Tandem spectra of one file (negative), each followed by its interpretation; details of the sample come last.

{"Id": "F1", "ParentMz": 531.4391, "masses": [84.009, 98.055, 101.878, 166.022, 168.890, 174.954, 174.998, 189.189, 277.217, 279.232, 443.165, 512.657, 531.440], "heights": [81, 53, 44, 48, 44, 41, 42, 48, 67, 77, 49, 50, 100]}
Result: Ion formula probably C34H59O4-. This scan alone may not settle the call. Much of the strong signal is not assigned to this ion. Eluted at 5.0 min. Energy setting: 35.

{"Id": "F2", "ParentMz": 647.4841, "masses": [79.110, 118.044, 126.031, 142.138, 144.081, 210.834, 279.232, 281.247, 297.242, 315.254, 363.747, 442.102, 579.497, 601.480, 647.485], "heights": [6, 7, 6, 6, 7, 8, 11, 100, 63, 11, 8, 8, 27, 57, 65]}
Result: Ion formula probably C37H68NaO7-. This ion alone may not settle the call. Eluted at 5.0 min. Energy setting: 35.
Annotated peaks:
- m/z 315.254 C18H35O4-
- m/z 601.480 C36H66NaO5-
- m/z 647.485 C37H68NaO7- (precursor)

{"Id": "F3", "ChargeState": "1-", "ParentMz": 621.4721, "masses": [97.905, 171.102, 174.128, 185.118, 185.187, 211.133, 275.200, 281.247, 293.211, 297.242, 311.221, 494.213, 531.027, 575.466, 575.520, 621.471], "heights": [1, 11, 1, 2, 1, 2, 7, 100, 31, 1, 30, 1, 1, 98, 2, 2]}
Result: Ion formula probably C37H65O7-. Eluted at 5.0 min. Energy setting: 35.
Annotated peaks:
- m/z 171.102 C9H15O3-
- m/z 275.200 C18H27O2-
- m/z 281.247 C18H33O2-
- m/z 293.211 C18H29O3-
- m/z 311.221 C18H31O4-
- m/z 575.466 C36H63O5-
- m/z 621.471 C37H65O7- (precursor)

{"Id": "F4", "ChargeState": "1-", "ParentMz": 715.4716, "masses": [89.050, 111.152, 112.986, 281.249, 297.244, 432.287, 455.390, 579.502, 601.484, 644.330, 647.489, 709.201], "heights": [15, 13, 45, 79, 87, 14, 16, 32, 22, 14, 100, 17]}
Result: C40H66F3O7-; most likely C38H66O5 as [M+CF3COO]-. No structure assigned. This ion alone may not settle the call. Eluted at 5.0 min. Energy setting: 35.
Annotated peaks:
- m/z 112.986 C2F3O2-
- m/z 281.249 C18H33O2-
- m/z 297.244 C18H33O3-

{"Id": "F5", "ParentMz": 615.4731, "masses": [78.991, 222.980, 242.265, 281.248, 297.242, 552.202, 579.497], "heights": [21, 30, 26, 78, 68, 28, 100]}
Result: Ion formula probably C36H68ClO5-. This ion alone may not settle the call. Eluted at 5.0 min. Energy setting: 35.
Annotated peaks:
- m/z 281.248 C18H33O2-
- m/z 297.242 C18H33O3-
- m/z 579.497 C36H67O5-

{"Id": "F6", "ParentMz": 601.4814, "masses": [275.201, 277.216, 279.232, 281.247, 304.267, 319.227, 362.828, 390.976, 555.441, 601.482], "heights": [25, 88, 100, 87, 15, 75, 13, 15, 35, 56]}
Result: Ion formula probably C36H66NaO5-. This ion alone may not settle the call. Eluted at 5.0 min. Energy setting: 35.
Annotated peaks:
- m/z 555.441 C34H60NaO4-
- m/z 601.482 C36H66NaO5- (precursor)

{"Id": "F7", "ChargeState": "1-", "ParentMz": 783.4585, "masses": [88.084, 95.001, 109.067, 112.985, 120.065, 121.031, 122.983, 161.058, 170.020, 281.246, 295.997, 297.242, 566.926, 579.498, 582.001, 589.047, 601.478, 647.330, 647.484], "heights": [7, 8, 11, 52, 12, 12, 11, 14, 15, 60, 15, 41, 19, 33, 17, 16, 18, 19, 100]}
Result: No formula scored well. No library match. Eluted at 5.0 min. Energy setting: 35.

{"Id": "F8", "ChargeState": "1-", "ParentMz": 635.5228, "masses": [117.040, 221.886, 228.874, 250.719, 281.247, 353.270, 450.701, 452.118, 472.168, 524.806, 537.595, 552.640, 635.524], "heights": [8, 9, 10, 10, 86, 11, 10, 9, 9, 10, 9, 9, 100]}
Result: Ion formula probably C39H71O6-. This scan alone may not settle the call. Eluted at 5.1 min. Energy setting: 35.
Annotated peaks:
- m/z 281.247 C18H33O2-
- m/z 353.270 C21H37O4-
- m/z 635.524 C39H71O6- (precursor)

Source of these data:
Organism or sample type: Homo sapiens
Acquired on: Obitrap ID-X Tribrid
Clinical group: deceased body donor
Time: 872 days post-mortem
Method: HILIC, negative ESI, metabolomics
Material: tibial bone
Decomposition stage: Skeletonised
Study: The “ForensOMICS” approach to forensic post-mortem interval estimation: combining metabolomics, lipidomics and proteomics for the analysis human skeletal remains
